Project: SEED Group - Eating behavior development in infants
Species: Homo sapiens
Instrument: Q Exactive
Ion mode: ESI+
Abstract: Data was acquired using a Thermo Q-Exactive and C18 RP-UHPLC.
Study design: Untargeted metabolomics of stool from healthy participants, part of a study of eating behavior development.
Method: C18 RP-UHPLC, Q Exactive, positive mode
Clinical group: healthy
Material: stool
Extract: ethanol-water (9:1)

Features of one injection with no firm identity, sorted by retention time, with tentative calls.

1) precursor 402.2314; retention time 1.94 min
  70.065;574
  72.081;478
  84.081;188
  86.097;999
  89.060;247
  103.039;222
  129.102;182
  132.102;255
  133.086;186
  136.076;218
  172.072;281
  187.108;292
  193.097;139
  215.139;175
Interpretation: By mass alone: 103.039 C4H7O3+, 89.060 C4H9O2+, 86.097 C5H12N+, 84.081 C5H10N+, 72.081 C4H10N+, 70.065 C4H8N+. No formula scored well. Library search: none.

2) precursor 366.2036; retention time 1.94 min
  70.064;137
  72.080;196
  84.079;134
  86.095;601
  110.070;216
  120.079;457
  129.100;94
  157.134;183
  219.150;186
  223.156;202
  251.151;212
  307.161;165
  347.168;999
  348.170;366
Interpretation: The ion is C18H28N3O5+. This scan alone may not settle the call.

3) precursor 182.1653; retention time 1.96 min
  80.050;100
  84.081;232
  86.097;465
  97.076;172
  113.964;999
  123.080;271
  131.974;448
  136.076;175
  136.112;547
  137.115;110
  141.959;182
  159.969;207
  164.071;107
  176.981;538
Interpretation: By mass alone: 136.112 C9H14N+, 97.076 C5H9N2+, 86.097 C5H12N+, 84.081 C5H10N+, 80.050 C5H6N+. No formula scored well. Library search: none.

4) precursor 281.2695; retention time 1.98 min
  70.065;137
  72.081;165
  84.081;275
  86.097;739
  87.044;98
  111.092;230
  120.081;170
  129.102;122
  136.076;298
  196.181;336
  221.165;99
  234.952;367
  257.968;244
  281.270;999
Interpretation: By mass alone: 111.092 C6H11N2+, 86.097 C5H12N+, 84.081 C5H10N+, 72.081 C4H10N+, 70.065 C4H8N+. No formula scored well. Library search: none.

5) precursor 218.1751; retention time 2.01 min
  69.070;71 C5H9+ loss of C6H15NO3
  70.065;147 C4H8N+ loss of C7H16O3
  72.081;551 C4H10N+ loss of C7H14O3
  84.081;215 C5H10N+ loss of C6H14O3
  86.097;437 C5H12N+ loss of C6H12O3
  113.060;130 C6H9O2+ loss of C5H15NO
  120.081;252 C8H10N+ loss of C3H14O3
  146.118;430 C7H16NO2+ loss of C4H8O
  175.119;95
  182.154;186 C11H20NO+ loss of 2 H2O
  194.944;70
  200.128;136
  200.165;341 C11H22NO2+ loss of H2O
  218.175;999 precursor
Interpretation: C11H24NO3+; most likely C11H23NO3 as [M+H]+. No structure assigned.

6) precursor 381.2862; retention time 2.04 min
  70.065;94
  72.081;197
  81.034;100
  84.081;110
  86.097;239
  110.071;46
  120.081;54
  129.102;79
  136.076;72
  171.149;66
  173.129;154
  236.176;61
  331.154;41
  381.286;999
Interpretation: By mass alone: 120.081 C8H10N+, 86.097 C5H12N+, 84.081 C5H10N+, 81.034 C5H5O+, 72.081 C4H10N+, 70.065 C4H8N+. Candidate ion formulas, none certain: C20H37N4O3+ (93% of fragment height). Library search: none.

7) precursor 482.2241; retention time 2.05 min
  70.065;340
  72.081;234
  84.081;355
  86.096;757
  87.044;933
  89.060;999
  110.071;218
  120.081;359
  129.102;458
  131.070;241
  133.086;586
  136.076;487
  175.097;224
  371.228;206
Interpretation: By mass alone: 136.076 C8H10NO+, 120.081 C8H10N+, 89.060 C4H9O2+, 87.044 C4H7O2+, 86.096 C5H12N+, 84.081 C5H10N+, 72.081 C4H10N+, 70.065 C4H8N+. No formula scored well. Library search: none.

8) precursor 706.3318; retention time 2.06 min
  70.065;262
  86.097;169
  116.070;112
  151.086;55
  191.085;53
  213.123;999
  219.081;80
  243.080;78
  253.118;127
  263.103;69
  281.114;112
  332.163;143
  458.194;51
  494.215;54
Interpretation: By mass alone: 116.070 C5H10NO2+, 86.097 C5H12N+, 70.065 C4H8N+. No formula scored well. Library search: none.

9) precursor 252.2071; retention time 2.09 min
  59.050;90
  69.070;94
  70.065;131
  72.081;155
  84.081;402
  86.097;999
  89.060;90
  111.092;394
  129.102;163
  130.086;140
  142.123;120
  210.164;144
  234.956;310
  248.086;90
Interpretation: By mass alone: 111.092 C6H11N2+, 86.097 C5H12N+, 84.081 C5H10N+, 72.081 C4H10N+, 70.065 C4H8N+, 69.070 C5H9+, 59.050 C3H7O+. Candidate ion formulas, none certain: C14H26N3O+ (65% of fragment height). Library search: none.

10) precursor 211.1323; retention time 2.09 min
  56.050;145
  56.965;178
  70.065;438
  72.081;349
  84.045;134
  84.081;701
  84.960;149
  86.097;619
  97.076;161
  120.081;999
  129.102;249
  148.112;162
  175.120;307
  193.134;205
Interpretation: By mass alone: 148.112 C10H14N+, 86.097 C5H12N+, 72.081 C4H10N+. No formula scored well. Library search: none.

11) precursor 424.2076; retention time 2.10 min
  70.065;315 C4H8N+
  72.081;234 C4H10N+
  84.044;137 C4H6NO+
  84.081;271 C5H10N+
  86.097;999 C5H12N+
  120.081;121 C8H10N+
  129.102;212 C6H13N2O+
  136.076;503 C8H10NO+
  165.055;315 C9H9O3+
  182.081;541 C9H12NO3+
  197.128;301 C10H17N2O2+
  213.123;268 C10H17N2O3+
  215.139;509 C10H19N2O3+
  243.134;146 C11H19N2O4+ loss of C9H11NO3
Interpretation: [M+H]+ of C20H29N3O7; a weak lead is Glu-Leu-Tyr, CC(C)CC(NC(=O)C(N)CCC(=O)O)C(=O)NC(Cc1ccc(O)cc1)C(=O)O or something close to it.
Candidates for C20H29N3O7 [M+H]+, with the chance of each: Glu-Leu-Tyr, CC(C)CC(NC(=O)C(N)CCC(=O)O)C(=O)NC(Cc1ccc(O)cc1)C(=O)O (0.07); Leu-Glu-Tyr, CC(C)CC(N)C(=O)NC(CCC(=O)O)C(=O)NC(Cc1ccc(O)cc1)C(=O)O (0.05); Glu-Ile-Tyr, CCC(C)C(NC(=O)C(N)CCC(=O)O)C(=O)NC(Cc1ccc(O)cc1)C(=O)O (0.04); Ile-Glu-Tyr, CCC(C)C(N)C(=O)NC(CCC(=O)O)C(=O)NC(Cc1ccc(O)cc1)C(=O)O (0.03); not listed (0.81)

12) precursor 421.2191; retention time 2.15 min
  70.065;308 C4H8N+
  72.081;210 C4H10N+
  84.081;295 C5H10N+
  86.097;999 C5H12N+
  120.081;126 C8H10N+
  129.102;156 C6H13N2O+
  164.107;271 C10H14NO+
  210.112;275 C11H16NO3+
  226.107;179 C11H16NO4+ loss of C7H17NO5
  244.118;494 C11H18NO5+ loss of C7H15NO4
  262.128;235 C11H20NO6+ loss of C7H13NO3
  323.196;360 C17H27N2O4+ loss of CH6O5
  385.197;220 C18H29N2O7+ loss of 2 H2O
  421.215;172 precursor
Interpretation: C18H33N2O9+; most likely C18H32N2O9 as [M+H]+. No structure assigned.

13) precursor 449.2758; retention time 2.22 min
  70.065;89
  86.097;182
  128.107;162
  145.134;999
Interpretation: By mass alone: 86.097 C5H12N+, 70.065 C4H8N+. Candidate ion formulas, none certain: C23H37N4O5+ (93% of fragment height). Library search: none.

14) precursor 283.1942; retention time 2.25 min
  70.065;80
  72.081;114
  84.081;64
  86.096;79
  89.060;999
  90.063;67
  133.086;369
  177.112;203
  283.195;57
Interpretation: [M+NH4]+ of C12H24O6; best candidate, uncertain: 18-Crown-6, C1COCCOCCOCCOCCOCCO1. The selected precursor is its M+1 isotope peak.

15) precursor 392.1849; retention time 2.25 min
  70.065;511 C4H8N+
  84.081;168 C5H10N+
  86.097;999 C5H12N+
  102.055;172 C4H8NO2+
  116.071;306 C5H10NO2+
  128.107;168 C7H14NO+
  132.102;190 C6H14NO2+
  136.076;228 C8H10NO+
  149.023;288 C8H5O3+
  150.058;258 C5H12NO2S+
  167.081;238 C8H11N2O2+
  215.139;221 C10H19N2O3+ loss of C6H11NO3S
  234.134;434 C10H20NO5+ loss of C6H10N2OS
  249.134;440 C11H21O6+ loss of C5H9N3S
Interpretation: Best ion formula, uncertain: C16H30N3O6S+.

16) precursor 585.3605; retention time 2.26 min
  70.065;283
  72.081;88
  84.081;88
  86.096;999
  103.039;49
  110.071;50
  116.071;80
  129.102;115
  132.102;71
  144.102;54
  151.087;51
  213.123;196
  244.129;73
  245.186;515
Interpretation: By mass alone: 116.071 C5H10NO2+, 86.096 C5H12N+, 84.081 C5H10N+, 72.081 C4H10N+, 70.065 C4H8N+. No formula scored well. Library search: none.

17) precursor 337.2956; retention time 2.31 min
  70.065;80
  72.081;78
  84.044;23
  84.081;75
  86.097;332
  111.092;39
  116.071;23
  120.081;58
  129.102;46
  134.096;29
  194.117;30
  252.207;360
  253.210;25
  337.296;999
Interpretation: By mass alone: 134.096 C9H12N+, 120.081 C8H10N+, 116.071 C5H10NO2+, 111.092 C6H11N2+, 86.097 C5H12N+, 84.081 C5H10N+, 84.044 C4H6NO+, 72.081 C4H10N+, 70.065 C4H8N+. Candidate ion formulas, none certain: C19H37N4O+ (90% of fragment height). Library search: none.

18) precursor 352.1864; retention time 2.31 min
  70.065;182 C4H8N+
  72.081;170 C4H10N+
  84.081;311 C5H10N+
  86.097;999 C5H12N+
  87.044;134 C4H7O2+
  130.086;105 C6H12NO2+
  136.076;763 C8H10NO+
  143.118;790 C7H15N2O+
  165.055;188 C9H9O3+ loss of C8H17N3O2
  171.113;144 C8H15N2O2+ loss of C9H11NO3
  182.081;312 C9H12NO3+ loss of C8H14N2O2
  193.097;336 C10H13N2O2+ loss of C7H13NO3
  207.113;166 C11H15N2O2+ loss of C6H11NO3
  224.176;119 C12H22N3O+ loss of C5H4O4
Interpretation: [M+H]+ of C17H25N3O5; a weak lead is Gly-Tyr-Ile, CCC(C)C(NC(=O)C(Cc1ccc(O)cc1)NC(=O)CN)C(=O)O or something close to it.
Candidates for C17H25N3O5 [M+H]+, with the chance of each: Gly-Tyr-Ile, CCC(C)C(NC(=O)C(Cc1ccc(O)cc1)NC(=O)CN)C(=O)O (0.08); Gly-Tyr-Leu, CC(C)CC(NC(=O)C(Cc1ccc(O)cc1)NC(=O)CN)C(=O)O (0.05); Gly-Leu-Tyr, CC(C)CC(NC(=O)CN)C(=O)NC(Cc1ccc(O)cc1)C(=O)O (0.04); not listed (0.83)

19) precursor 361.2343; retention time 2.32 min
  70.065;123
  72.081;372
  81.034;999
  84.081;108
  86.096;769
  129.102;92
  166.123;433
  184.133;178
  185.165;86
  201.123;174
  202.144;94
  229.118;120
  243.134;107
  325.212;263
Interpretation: Candidate ion formulas, none certain: C17H33N2O6+ (94% of fragment height). If right, neutral C17H32N2O6, [M+H]+. If C17H33N2O6+: fragment formulas: 325.212 C17H29N2O4+, 243.134 C11H19N2O4+, 229.118 C10H17N2O4+, 202.144 C10H20NO3+, 201.123 C9H17N2O3+, 185.165 C10H21N2O+, 184.133 C10H18NO2+, 166.123 C10H16NO+, 129.102 C6H13N2O+, 86.096 C5H12N+, 84.081 C5H10N+, 81.034 C5H5O+, 72.081 C4H10N+, 70.065 C4H8N+. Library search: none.

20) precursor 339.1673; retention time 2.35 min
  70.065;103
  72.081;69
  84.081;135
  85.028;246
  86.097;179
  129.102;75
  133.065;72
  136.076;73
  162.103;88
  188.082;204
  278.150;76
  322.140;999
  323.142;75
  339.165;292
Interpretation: By mass alone: 86.097 C5H12N+, 85.028 C4H5O2+, 84.081 C5H10N+, 72.081 C4H10N+, 70.065 C4H8N+. Candidate ion formulas, none certain: C15H23N4O5+ (96% of fragment height); C18H24N2NaO3+ (83% of fragment height). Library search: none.

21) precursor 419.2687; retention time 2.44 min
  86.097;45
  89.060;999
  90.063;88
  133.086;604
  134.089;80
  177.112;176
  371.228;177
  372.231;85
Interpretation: Best ion formula, uncertain: C17H40NO10+. The selected precursor is its M+1 isotope peak.

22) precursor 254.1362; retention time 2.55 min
  70.065;58 C4H8N+ loss of C7H13NaO4
  72.081;50 C4H10N+ loss of C7H11NaO4
  84.081;99 C5H10N+ loss of C6H11NaO4
  86.097;121 C5H12N+ loss of C6H9NaO4
  110.071;17
  120.081;56 C8H10N+ loss of C3H11NaO4
  124.076;25 C7H10NO+ loss of C4H11NaO3
  129.102;37
  136.076;19 C8H10NO+ loss of C3H11NaO3
  175.120;13
  213.044;47
  231.054;102
  249.064;28
  254.136;999 precursor
Interpretation: C11H21NNaO4+; most likely C11H21NO4 as [M+Na]+. No structure assigned. Another ion of the same compound would help confirm this.

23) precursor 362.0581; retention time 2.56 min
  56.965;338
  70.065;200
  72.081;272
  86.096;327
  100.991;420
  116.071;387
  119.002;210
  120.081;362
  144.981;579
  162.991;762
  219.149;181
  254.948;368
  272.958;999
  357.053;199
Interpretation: Likely calcium adduct ion: CaC12H20NO7S+.

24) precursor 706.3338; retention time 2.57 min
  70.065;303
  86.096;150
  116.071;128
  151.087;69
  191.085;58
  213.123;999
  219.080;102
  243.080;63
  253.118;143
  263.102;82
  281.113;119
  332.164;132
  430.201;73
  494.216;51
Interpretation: By mass alone: 151.087 C8H11N2O+, 116.071 C5H10NO2+, 86.096 C5H12N+, 70.065 C4H8N+. No formula scored well. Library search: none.

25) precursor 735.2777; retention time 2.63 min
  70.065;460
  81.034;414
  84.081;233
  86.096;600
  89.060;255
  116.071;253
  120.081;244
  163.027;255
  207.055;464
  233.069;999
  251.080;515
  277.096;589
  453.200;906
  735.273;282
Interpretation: By mass alone: 120.081 C8H10N+, 116.071 C5H10NO2+, 89.060 C4H9O2+, 86.096 C5H12N+, 84.081 C5H10N+, 70.065 C4H8N+. No formula scored well. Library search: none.

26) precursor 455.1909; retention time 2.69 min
  70.065;368 C4H8N+
  72.081;123 C4H10N+
  84.081;137 C5H10N+
  86.097;402 C5H12N+
  120.081;192 C8H10N+
  130.065;448 C9H8N+
  136.076;101 C8H10NO+
  175.087;113 C10H11N2O+
  215.139;97 C10H19N2O3+
  229.155;129 C11H21N2O3+
  239.089;999 C10H13N3O4+•
  246.124;124 C13H16N3O2+
  257.092;423 C14H13N2O3+ loss of C9H14N2O3
  274.118;121 C14H16N3O3+ loss of C9H11NO3
Interpretation: Best ion formula, uncertain: C23H27N4O6+.

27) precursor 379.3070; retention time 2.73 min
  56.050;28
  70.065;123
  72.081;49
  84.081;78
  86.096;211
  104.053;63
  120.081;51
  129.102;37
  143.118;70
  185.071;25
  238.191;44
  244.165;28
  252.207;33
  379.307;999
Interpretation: By mass alone: 120.081 C8H10N+, 86.096 C5H12N+, 84.081 C5H10N+, 72.081 C4H10N+, 70.065 C4H8N+, 56.050 C3H6N+. Candidate ion formulas, none certain: C21H39N4O2+ (83% of fragment height). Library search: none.

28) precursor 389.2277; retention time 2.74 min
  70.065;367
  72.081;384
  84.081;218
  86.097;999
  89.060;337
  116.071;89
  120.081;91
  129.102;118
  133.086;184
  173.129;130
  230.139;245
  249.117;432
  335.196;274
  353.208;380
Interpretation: Losses from the precursor: 2 H2O to 353.208, 3 H2O to 335.196. By mass alone: 120.081 C8H10N+, 116.071 C5H10NO2+, 89.060 C4H9O2+, 86.097 C5H12N+, 84.081 C5H10N+, 72.081 C4H10N+, 70.065 C4H8N+. No formula scored well. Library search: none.

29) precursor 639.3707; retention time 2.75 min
  70.065;374 C4H8N+
  72.081;40 C4H10N+
  84.081;42 C5H10N+
  86.097;209 C5H12N+
  89.060;188 C4H9O2+
  116.071;125 C5H10NO2+
  133.086;105
  157.134;88 C8H17N2O+
  185.129;160 C9H17N2O2+
  213.124;999 C10H17N2O3+
  214.127;49
  249.117;51
  314.170;102 C14H24N3O5+
Interpretation: Best ion formula, uncertain: C30H51N6O9+.
